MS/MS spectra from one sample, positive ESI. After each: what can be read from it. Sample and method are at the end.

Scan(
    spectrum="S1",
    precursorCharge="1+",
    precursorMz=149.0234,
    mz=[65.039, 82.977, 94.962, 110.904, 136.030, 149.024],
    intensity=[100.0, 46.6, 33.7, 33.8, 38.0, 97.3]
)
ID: Ion formula C8H5O3+; adduct and structure open. May be an in-source fragment. Eluted at 12.9 min. CE 35.

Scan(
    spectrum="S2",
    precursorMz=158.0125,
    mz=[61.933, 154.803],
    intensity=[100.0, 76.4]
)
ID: Likely inorganic or metal-containing ion. This scan alone may not settle the call. Eluted at 12.9 min. CE 35.

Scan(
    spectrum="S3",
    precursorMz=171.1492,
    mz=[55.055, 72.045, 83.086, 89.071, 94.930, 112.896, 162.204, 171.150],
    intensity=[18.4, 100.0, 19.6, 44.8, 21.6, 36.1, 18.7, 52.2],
    annotation=["C4H7+", "C3H6NO+", "C6H11+", "C3H9N2O+", "", "", "", "C9H19N2O+ precursor"]
)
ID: Tentatively 3-Cyclohexyl-1,1-dimethylurea, CN(C)C(=O)NC1CCCCC1 (C9H18N2O, [M+H]+). Eluted at 12.9 min. CE 35.
Chance of each structure for C9H18N2O [M+H]+: 0.60 3-Cyclohexyl-1,1-dimethylurea, CN(C)C(=O)NC1CCCCC1 | 0.05 N,N,4,4,6-pentamethyl-5,6-dihydro-1,3-oxazin-2-amine, CC1CC(C)(C)N=C(N(C)C)O1 | 0.35 not listed

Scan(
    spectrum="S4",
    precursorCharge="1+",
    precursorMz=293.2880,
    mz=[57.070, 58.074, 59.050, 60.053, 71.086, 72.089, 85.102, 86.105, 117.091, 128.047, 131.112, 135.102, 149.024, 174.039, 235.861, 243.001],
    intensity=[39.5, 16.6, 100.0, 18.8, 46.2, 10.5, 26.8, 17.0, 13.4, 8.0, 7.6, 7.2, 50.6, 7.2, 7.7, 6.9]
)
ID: C16H38NO3+; most likely C16H34O3 as [M+NH4]+. No structure assigned. What was isolated is the M+1 isotope of that ion. Eluted at 12.9 min. CE 35.

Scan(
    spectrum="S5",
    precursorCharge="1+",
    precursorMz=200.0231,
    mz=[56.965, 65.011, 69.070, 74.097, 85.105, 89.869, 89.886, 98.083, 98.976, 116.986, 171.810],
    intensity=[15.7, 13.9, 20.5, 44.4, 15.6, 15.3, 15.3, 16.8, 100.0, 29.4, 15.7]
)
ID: Likely inorganic or metal-containing ion. Eluted at 12.9 min. CE 35.

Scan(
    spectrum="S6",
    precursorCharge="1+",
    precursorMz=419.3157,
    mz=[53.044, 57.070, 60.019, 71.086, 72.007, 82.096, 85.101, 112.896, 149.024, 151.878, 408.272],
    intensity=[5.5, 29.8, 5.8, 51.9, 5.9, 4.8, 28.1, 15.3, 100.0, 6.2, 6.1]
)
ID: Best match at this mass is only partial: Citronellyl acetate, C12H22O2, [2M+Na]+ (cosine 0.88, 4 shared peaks). Tentative formulas, best first: C26H43O4+ (60% of fragment height). The first would be C26H42O4 as [M+H]+. Under C26H43O4+: fragments: 149.024 C8H5O3+, 85.101 C6H13+, 71.086 C5H11+, 57.070 C4H9+. Eluted at 12.9 min. CE 35.

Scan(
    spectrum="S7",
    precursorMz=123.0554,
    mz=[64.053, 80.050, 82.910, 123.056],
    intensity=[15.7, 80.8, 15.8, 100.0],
    annotation=["", "C5H6N+", "", "C6H7N2O+ precursor"]
)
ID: C6H7N2O+; most likely C6H6N2O as [M+H]+. No structure assigned. Eluted at 12.9 min. CE 35.
Chance of each structure for C6H6N2O [M+H]+: 0.48 Nicotinamide, NC(=O)c1cccnc1 | 0.20 Isonicotinamide, NC(=O)c1ccncc1 | 0.11 4H-pyrrolo[1,2-e][1,2,5]oxadiazine, C1=NOc2cccn2C1 | 0.21 not listed

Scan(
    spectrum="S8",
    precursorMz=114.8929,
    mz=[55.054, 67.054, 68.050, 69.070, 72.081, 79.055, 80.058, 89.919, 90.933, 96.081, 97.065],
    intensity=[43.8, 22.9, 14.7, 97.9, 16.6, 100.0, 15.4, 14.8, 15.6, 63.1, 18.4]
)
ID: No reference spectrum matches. No confident formula. The spectrum may be mixed. Eluted at 12.9 min. CE 35.

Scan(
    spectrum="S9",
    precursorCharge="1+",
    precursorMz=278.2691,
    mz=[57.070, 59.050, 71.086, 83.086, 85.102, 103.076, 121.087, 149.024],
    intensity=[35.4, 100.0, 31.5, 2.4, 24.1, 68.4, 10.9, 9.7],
    annotation=["C4H9+", "C3H7O+", "C5H11+", "", "C6H13+", "C5H11O2+", "C5H13O3+", ""]
)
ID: [M+NH4]+ of C15H32O3; a weak lead is 1-[2-(2-methoxyethoxy)ethoxy]decane, CCCCCCCCCCOCCOCCOC or something close to it. Class: Organooxygen compounds. Eluted at 12.9 min. CE 35.
Chance of each structure for C15H32O3 [M+NH4]+: 0.52 1-[2-(2-methoxyethoxy)ethoxy]decane, CCCCCCCCCCOCCOCCOC | 0.04 2-(1-decoxypropan-2-yloxy)ethanol, CCCCCCCCCCOCC(C)OCCO | 0.44 not listed

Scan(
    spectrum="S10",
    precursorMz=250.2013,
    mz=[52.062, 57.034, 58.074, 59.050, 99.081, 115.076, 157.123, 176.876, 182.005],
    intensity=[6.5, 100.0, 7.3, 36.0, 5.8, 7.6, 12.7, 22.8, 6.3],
    annotation=["", "C3H5O+", "", "C3H7O+", "C6H11O+", "C6H11O2+", "C9H17O2+", "", ""]
)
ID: Ion formula probably C12H28NO4+. Eluted at 12.9 min. CE 35.
Chance of each structure for C12H24O4 [M+NH4]+: 0.31 C=CCOCC(C)OCC(C)OCC(C)O | 0.05 2-[2-(2-prop-2-enoxypropoxy)propoxy]propan-1-ol, C=CCOC(C)COC(C)COC(C)CO | 0.64 not listed

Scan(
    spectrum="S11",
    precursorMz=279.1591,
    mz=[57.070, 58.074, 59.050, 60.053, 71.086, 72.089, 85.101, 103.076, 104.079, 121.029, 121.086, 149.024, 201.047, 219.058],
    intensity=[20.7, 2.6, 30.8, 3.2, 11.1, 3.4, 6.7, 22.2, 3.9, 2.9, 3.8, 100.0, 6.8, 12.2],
    annotation=["C4H9+", "", "C3H7O+", "", "C5H11+", "", "C6H13+", "C5H11O2+", "", "", "", "C8H5O3+", "", ""]
)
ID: C16H23O4+; most likely C16H22O4 as [M+H]+. No structure assigned. Class: Benzene and substituted derivatives. The spectrum may be mixed. Eluted at 12.9 min. CE 35.
Chance of each structure for C16H22O4 [M+H]+: 0.16 Octyl hydrogen phthalate, CCCCCCCCOC(=O)c1ccccc1C(=O)O | 0.08 Diisobutyl phthalate, CC(C)COC(=O)c1ccccc1C(=O)OCC(C)C | 0.05 Dibutyl phthalate, CCCCOC(=O)c1ccccc1C(=O)OCCCC | 0.71 not listed

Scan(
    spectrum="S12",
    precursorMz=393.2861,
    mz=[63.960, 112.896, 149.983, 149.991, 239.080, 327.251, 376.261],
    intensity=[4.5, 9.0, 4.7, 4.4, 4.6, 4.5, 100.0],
    annotation=["", "", "", "", "", "", "C21H34N3O3+"]
)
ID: Tentatively CC(C)(C)C(=O)Nc1cc(NC(=O)C(C)(C)C)cc(NC(=O)C(C)(C)C)c1 (C21H33N3O3, [M+NH4]+). Class: Benzene and substituted derivatives. This scan alone may not settle the call. Eluted at 12.9 min. CE 35.
Chance of each structure for C21H33N3O3 [M+NH4]+: 0.56 CC(C)(C)C(=O)Nc1cc(NC(=O)C(C)(C)C)cc(NC(=O)C(C)(C)C)c1 | 0.44 not listed

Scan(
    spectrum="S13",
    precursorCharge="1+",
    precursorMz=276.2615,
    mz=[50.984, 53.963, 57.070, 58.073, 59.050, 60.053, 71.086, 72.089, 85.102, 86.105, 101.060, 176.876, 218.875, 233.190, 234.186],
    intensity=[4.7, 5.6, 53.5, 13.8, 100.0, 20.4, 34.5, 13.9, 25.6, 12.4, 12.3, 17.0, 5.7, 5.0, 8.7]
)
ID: C16H35O3+; most likely C16H34O3 as [M+H]+. No structure assigned. What was isolated is the M+1 isotope of that ion. Eluted at 12.9 min. CE 35.

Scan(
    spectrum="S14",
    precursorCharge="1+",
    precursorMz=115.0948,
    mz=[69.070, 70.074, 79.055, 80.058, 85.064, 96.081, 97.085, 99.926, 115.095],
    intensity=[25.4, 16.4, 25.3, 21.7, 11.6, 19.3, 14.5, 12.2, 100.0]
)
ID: Ion formula C6H12NO+; adduct and structure open. What was isolated is the M+1 isotope of that ion. The spectrum may be mixed. Eluted at 12.9 min. CE 35.

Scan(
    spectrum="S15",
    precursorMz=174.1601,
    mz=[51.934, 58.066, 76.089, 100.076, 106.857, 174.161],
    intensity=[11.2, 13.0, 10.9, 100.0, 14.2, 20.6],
    annotation=["", "C3H8N+", "", "C5H10NO+", "", "C8H20N3O+ precursor"]
)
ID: C8H20N3O+; most likely C8H19N3O as [M+H]+. No structure assigned. Class: Carboxylic acids and derivatives. Eluted at 12.9 min. CE 35.
Chance of each structure for C8H19N3O [M+H]+: 0.44 N-[3-(3-aminopropylamino)propyl]acetamide, CC(=O)NCCCNCCCN | 0.03 4-(3-aminopropylamino)-N-methylbutanamide, CNC(=O)CCCNCCCN | 0.53 not listed

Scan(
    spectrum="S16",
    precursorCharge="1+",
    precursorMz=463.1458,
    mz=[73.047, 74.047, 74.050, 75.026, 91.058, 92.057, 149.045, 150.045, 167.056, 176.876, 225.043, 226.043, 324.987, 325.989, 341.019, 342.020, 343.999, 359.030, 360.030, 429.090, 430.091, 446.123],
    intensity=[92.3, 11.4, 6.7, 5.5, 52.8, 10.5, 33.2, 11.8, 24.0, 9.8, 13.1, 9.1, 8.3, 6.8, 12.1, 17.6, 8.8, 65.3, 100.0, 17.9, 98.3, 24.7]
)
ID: Likely siloxane background ion. Eluted at 12.9 min. CE 35.

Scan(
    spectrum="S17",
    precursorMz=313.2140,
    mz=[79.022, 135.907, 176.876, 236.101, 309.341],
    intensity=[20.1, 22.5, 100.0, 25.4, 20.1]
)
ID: Ion formula C16H34KO3+; adduct and structure open. This ion alone may not settle the call. Some main peaks are unassigned, so the spectrum may be mixed. Eluted at 12.9 min. CE 35.

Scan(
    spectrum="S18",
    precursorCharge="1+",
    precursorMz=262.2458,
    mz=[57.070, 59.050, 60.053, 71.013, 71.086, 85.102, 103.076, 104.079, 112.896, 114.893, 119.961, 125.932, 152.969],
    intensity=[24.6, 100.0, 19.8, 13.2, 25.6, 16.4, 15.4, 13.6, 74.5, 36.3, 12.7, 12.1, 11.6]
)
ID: Ion formula C15H33O3+; adduct and structure open. What was isolated is the M+1 isotope of that ion. Eluted at 12.9 min. CE 35.

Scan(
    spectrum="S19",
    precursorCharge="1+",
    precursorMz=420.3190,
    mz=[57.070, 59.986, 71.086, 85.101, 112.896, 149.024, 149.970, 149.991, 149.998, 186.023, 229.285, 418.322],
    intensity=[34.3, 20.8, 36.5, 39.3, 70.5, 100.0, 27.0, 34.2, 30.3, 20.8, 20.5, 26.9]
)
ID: Ion formula C26H43O4+; adduct and structure open. What was isolated is the M+1 isotope of that ion. Eluted at 12.9 min. CE 35.

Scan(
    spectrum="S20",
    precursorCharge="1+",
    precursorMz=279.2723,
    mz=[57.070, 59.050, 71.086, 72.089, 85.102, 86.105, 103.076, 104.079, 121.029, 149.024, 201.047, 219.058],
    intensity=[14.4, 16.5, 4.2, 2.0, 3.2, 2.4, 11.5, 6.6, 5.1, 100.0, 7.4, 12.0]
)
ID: Ion formula C15H36NO3+; adduct and structure open. What was isolated is the M+1 isotope of that ion. The spectrum may be mixed. Eluted at 12.9 min. CE 35.

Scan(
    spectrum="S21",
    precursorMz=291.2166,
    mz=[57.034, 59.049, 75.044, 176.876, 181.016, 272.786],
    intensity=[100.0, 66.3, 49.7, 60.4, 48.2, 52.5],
    annotation=["C3H5O+", "C3H7O+", "C3H7O2+", "", "", ""]
)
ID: Ion formula probably C15H31O5+. Eluted at 12.9 min. CE 35.
Chance of each structure for C15H30O5 [M+H]+: 0.11 C=CCOCC(C)OCC(C)OCC(C)OCC(C)O | 0.03 2-[(5,5,5-triethoxy-4-methylpentoxy)methyl]oxirane, CCOC(OCC)(OCC)C(C)CCCOCC1CO1 | 0.86 not listed

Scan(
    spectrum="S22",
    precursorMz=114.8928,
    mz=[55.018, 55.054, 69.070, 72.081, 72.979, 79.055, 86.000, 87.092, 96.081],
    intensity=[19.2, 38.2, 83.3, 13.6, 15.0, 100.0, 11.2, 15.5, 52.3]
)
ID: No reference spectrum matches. No confident formula. The spectrum may be mixed. Eluted at 12.9 min. CE 35.

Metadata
Species: Vibrio cholerae
MS platform: Thermo Fusion Orbitrap
Run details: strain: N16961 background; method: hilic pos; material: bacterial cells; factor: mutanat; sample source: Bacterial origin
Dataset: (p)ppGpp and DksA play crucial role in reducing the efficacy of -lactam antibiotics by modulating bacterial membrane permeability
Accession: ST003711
